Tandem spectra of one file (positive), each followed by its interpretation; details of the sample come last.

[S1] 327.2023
327.2043:308 C14H31O8+ precursor
285.2828:60
265.1341:195
262.9074:56
239.1493:164 C10H23O6+ (*OCCOCCOCCOCCOCCO)
235.1168:131
191.0917:57
178.1162:81
177.1150:226
147.0626:78
134.0942:80
133.0864:609 C6H13O3+ (*CCOCCOCCO)
107.0743:85
103.0820:59
103.0380:133
90.0650:108
89.0601:1000 C4H9O2+ (*CCOCCO)
87.0446:79 C4H7O2+
Best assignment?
Best structure, with high confidence: heptaethylene glycol, OCCOCCOCCOCCOCCOCCOCCO (C14H30O8, [M+H]+). Likely class: Organooxygen compounds. A better scan would help confirm this. Eluted at 0.6 min.
Ranked candidates for C14H30O8 [M+H]+: heptaethylene glycol, OCCOCCOCCOCCOCCOCCOCCO, p=92%; not listed, p=8%

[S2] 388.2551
388.2570:64 C16H38NO9+ precursor
373.2328:52
372.2326:115
371.2307:1000 C16H35O9+ loss of NH3
327.2029:150 C14H31O8+ (*OCCOCCOCCOCCOCCOCCOCCO)
283.1757:92 C12H27O7+ (*OCCOCCOCCOCCOCCOCCO)
265.1617:79
221.1404:122
177.1138:400
147.0652:40 C6H11O4+
134.0877:160
133.0863:804 C6H13O3+ (*CCOCCOCCO)
89.0586:629
Which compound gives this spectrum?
[M+NH4]+ of C16H34O9, probably Octaethylene glycol, OCCOCCOCCOCCOCCOCCOCCOCCO. A better scan would help confirm this. Eluted at 0.8 min.
Ranked candidates for C16H34O9 [M+NH4]+: Octaethylene glycol, OCCOCCOCCOCCOCCOCCOCCOCCO, p=78%; not listed, p=22%

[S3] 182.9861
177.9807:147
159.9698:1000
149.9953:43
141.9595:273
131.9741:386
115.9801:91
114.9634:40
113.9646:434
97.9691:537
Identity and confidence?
Reads as inorganic or metal-containing ion. Eluted at 0.7 min.

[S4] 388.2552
388.2590:64 C16H38NO9+ precursor
372.2310:93
371.2282:675 C16H35O9+ loss of NH3
369.3469:49
353.2155:49 C16H33O8+ loss of H2O + NH3
327.2013:43 C14H31O8+ (*OCCOCCOCCOCCOCCOCCOCCO)
300.1473:47
283.1743:47 C12H27O7+ (*OCCOCCOCCOCCOCCOCCO)
221.1413:98
178.1110:59
177.1129:379 C8H17O4+ (*CCOCCOCCOCCO)
134.0916:73
133.0859:1000 C6H13O3+ (*CCOCCOCCO)
129.0583:66
110.0969:48
91.0755:75 C4H11O2+ (*CCOCCO)
90.0597:93
89.0598:410 C4H9O2+ (*CCOCCO)
Which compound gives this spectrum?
[M+NH4]+ of C16H34O9, probably Octaethylene glycol, OCCOCCOCCOCCOCCOCCOCCOCCO. Likely class: Organooxygen compounds. Eluted at 0.7 min.
Ranked candidates for C16H34O9 [M+NH4]+: Octaethylene glycol, OCCOCCOCCOCCOCCOCCOCCOCCO, p=87%; not listed, p=13%

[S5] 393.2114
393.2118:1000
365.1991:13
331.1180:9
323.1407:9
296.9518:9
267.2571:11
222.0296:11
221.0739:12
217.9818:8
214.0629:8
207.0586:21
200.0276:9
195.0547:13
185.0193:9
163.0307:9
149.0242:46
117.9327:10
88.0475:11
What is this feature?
Tentative composition C16H34NaO9+. Another ion of the same compound would help confirm this. Eluted at 0.6 min.

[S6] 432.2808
430.2380:89
430.1771:205
415.2533:697 C18H39O10+ loss of NH3
392.8105:78
391.0585:81
371.2303:188 C16H35O9+ loss of C2H7NO
341.1940:153
306.0134:81
283.1890:90
251.0833:79
239.1439:89
203.0258:74
177.1137:435 C8H17O4+
133.0857:1000 C6H13O3+
131.0722:161
104.0445:76
103.0421:94
89.0589:908 C4H9O2+
Best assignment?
Tentative composition C18H42NO10+. Eluted at 1.0 min.

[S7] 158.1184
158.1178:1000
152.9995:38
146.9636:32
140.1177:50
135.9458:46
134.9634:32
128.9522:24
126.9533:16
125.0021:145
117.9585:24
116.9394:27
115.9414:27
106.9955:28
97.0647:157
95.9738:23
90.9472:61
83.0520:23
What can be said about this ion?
Tentative composition C8H16NO2+. A better scan would help confirm this. Eluted at 0.7 min.

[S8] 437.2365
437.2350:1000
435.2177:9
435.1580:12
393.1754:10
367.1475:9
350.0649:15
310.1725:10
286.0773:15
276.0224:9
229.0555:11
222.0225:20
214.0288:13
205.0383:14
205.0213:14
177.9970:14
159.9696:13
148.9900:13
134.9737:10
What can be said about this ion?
Tentative composition C18H38NaO10+. A better scan would help confirm this. Eluted at 0.8 min.

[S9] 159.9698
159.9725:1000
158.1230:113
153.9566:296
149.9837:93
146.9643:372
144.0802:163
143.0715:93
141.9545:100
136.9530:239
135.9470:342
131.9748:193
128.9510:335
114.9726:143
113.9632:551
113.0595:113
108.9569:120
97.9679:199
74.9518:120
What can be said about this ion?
Precursor loses CO to 131.9748. Eluted at 0.9 min.

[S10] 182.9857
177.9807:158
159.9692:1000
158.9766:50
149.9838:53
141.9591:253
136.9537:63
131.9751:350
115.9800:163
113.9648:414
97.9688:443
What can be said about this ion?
Reads as inorganic or metal-containing ion. Eluted at 0.7 min.

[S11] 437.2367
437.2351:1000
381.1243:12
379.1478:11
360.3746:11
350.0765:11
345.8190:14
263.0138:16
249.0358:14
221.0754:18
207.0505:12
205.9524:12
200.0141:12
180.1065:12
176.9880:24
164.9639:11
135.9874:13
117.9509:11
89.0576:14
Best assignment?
Tentative composition C18H38NaO10+. A better scan would help confirm this. Eluted at 0.8 min.

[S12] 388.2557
386.1587:77
371.2297:1000 C16H35O9+ loss of NH3
346.0280:57
327.2048:117
283.1829:83
221.1429:126
214.0908:53
177.1127:656 C8H17O4+ (*CCOCCOCCOCCO)
149.0182:78
148.0631:66
147.0650:69 C6H11O4+
134.0884:299
133.0874:655
121.0872:79 C5H13O3+ (*COCCOCCO)
103.0388:217 C4H7O3+
89.0599:675 C4H9O2+ (*CCOCCO)
87.0435:186 C4H7O2+
79.0562:68
Which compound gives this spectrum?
[M+NH4]+ of C16H34O9, probably Octaethylene glycol, OCCOCCOCCOCCOCCOCCOCCOCCO. A better scan would help confirm this. Eluted at 0.7 min.
Ranked candidates for C16H34O9 [M+NH4]+: Octaethylene glycol, OCCOCCOCCOCCOCCOCCOCCOCCO, p=78%; not listed, p=22%

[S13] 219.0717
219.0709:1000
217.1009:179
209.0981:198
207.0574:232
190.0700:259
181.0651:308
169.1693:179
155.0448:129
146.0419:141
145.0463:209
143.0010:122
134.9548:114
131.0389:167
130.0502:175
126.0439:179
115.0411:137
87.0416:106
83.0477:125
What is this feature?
Unknown. Eluted at 0.9 min.

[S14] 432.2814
430.2173:44
416.2557:125
415.2547:928 C18H39O10+ loss of NH3
371.2284:106 C16H35O9+ (*OCCOCCOCCOCCOCCOCCOCCOCCO)
327.2012:115 C14H31O8+ (*OCCOCCOCCOCCOCCOCCOCCO)
239.1476:63
221.1372:151
217.1285:42
178.1166:115
177.1130:678 C8H17O4+ (*CCOCCOCCOCCO)
133.0862:1000 C6H13O3+ (*CCOCCOCCO)
131.0702:63 C6H11O3+
103.0380:150
91.0633:40
90.0632:93
89.0594:676 C4H9O2+ (*CCOCCO)
87.0414:45
What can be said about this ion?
[M+NH4]+ of C18H38O10, probably Nonaethylene glycol, OCCOCCOCCOCCOCCOCCOCCOCCOCCO. Likely class: Organooxygen compounds. Eluted at 1.0 min.
Ranked candidates for C18H38O10 [M+NH4]+: Nonaethylene glycol, OCCOCCOCCOCCOCCOCCOCCOCCOCCO, p=83%; not listed, p=17%

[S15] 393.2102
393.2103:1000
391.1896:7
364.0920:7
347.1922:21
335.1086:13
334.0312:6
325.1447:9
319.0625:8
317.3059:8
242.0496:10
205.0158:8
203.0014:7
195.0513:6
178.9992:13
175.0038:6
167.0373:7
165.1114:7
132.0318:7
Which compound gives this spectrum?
Tentative composition C16H34NaO9+. Another ion of the same compound would help confirm this. Eluted at 0.7 min.

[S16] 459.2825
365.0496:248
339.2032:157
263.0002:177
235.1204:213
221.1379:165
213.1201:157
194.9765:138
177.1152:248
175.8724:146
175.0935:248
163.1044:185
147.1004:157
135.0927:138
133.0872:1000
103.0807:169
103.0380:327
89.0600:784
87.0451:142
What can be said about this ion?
[M+H]+ of C20H42O11, probably decaethylene glycol, OCCOCCOCCOCCOCCOCCOCCOCCOCCOCCO. Much of the strong signal is not assigned to this ion. Eluted at 1.0 min.

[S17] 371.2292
371.2321:190 C16H35O9+ precursor
355.1646:50
283.1750:59 C12H27O7+ (*OCCOCCOCCOCCOCCOCCO)
221.1395:80 C10H21O5+ (*CCOCCOCCOCCOCCO)
191.0919:50 C8H15O5+ loss of C8H20O4
177.1129:421 C8H17O4+ (*CCOCCOCCOCCO)
151.0996:49
147.0666:87 C6H11O4+
134.0905:75
133.0869:902 C6H13O3+ (*CCOCCOCCO)
131.0720:58
129.0540:81 C6H9O3+
107.0709:84 C4H11O3+ (*OCCOCCO)
103.0401:135 C4H7O3+
89.0598:1000 C4H9O2+ (*CCOCCO)
87.0446:54 C4H7O2+
Annotation?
[M+H]+ of C16H34O9, probably Octaethylene glycol, OCCOCCOCCOCCOCCOCCOCCOCCO. Eluted at 0.8 min.
Ranked candidates for C16H34O9 [M+H]+: Octaethylene glycol, OCCOCCOCCOCCOCCOCCOCCOCCO, p=89%; not listed, p=11%

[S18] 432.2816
432.2783:93 C18H42NO10+ precursor
416.2629:145
415.3215:69
415.2569:727 C18H39O10+ loss of NH3
371.2316:97
339.2151:68
327.2057:144 C17H29NO5+•
239.1485:86 C10H23O6+ (*OCCOCCOCCOCCOCCO)
221.1434:150
177.1123:255 C8H17O4+ (*CCOCCOCCOCCO)
134.0896:188
133.0868:857 C6H13O3+ (*CCOCCOCCO)
107.0702:90 C4H11O3+ (*OCCOCCO)
104.0458:104
103.0376:220
90.0625:86
89.0597:1000 C4H9O2+ (*CCOCCO)
87.0430:83
Identity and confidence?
[M+NH4]+ of C18H38O10, probably Nonaethylene glycol, OCCOCCOCCOCCOCCOCCOCCOCCOCCO. Eluted at 1.0 min.
Ranked candidates for C18H38O10 [M+NH4]+: Nonaethylene glycol, OCCOCCOCCOCCOCCOCCOCCOCCOCCO, p=81%; not listed, p=19%

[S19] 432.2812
432.2754:110
430.2319:227
430.1738:125
415.2543:649 C18H39O10+ loss of NH3
385.2101:154
371.2246:147
348.1640:108
239.1472:197
221.1438:145
207.1262:102 C12H17NO2+•
204.9367:154
178.1158:134
177.1139:950
133.0870:959 C6H13O3+
121.1008:102 C9H13+
103.0382:416 C4H7O3+
89.0594:1000 C4H9O2+
87.0433:158 C4H7O2+
What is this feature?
Tentatively Nonaethylene glycol, OCCOCCOCCOCCOCCOCCOCCOCCOCCO (C18H38O10, [M+NH4]+). Another ion of the same compound would help confirm this. Eluted at 0.9 min.

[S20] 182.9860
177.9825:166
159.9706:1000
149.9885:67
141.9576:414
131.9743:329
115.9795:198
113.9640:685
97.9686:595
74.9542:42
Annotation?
Reads as inorganic or metal-containing ion. Eluted at 0.7 min.

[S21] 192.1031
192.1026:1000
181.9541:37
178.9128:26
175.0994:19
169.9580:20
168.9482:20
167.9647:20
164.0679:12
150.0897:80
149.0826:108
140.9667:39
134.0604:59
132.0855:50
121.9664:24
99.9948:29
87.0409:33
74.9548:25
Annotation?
The ion is C11H14NO2+. A better scan would help confirm this. Eluted at 0.8 min.

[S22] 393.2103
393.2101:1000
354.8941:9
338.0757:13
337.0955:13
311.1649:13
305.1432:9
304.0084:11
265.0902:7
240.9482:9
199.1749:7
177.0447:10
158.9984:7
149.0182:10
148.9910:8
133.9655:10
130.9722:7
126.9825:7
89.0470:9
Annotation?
Tentative composition C16H34NaO9+. Another ion of the same compound would help confirm this. Eluted at 0.7 min.

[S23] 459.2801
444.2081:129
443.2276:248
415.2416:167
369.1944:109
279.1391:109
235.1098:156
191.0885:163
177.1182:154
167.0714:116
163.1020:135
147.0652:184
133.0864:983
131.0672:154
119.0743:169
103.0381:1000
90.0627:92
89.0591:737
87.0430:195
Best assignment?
The ion is C20H43O11+. Eluted at 1.1 min.

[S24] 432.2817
430.2328:53
430.1729:88
416.2542:109
415.2561:763 C18H39O10+ loss of NH3
393.2227:71
385.2090:68
371.2322:83
327.2081:68
239.1465:59
221.1358:51
178.1144:78
177.1116:351 C8H17O4+ (*CCOCCOCCOCCO)
134.0894:174
133.0862:1000 C6H13O3+ (*CCOCCOCCO)
107.0703:102 C4H11O3+ (*OCCOCCO)
103.0412:105
89.0595:606 C4H9O2+ (*CCOCCO)
87.0424:61
Which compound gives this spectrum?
[M+NH4]+ of C18H38O10, probably Nonaethylene glycol, OCCOCCOCCOCCOCCOCCOCCOCCOCCO. Likely class: Organooxygen compounds. Eluted at 1.0 min.
Ranked candidates for C18H38O10 [M+NH4]+: Nonaethylene glycol, OCCOCCOCCOCCOCCOCCOCCOCCOCCO, p=82%; not listed, p=18%

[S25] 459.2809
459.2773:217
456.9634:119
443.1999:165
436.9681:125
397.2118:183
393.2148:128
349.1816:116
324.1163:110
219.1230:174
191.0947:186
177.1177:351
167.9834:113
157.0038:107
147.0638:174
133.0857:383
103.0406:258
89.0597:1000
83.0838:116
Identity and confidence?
Tentatively decaethylene glycol, OCCOCCOCCOCCOCCOCCOCCOCCOCCOCCO (C20H42O11, [M+H]+). Eluted at 1.0 min.

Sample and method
Species: Homo sapiens
Acquired on: maXis
Extract: 90% ethanol
Material: feces (swab extract)
Method: RP C18 LC-MS/MS positive, maXis qTOF
Project: AMG 500 antibiotics 09222016
Repository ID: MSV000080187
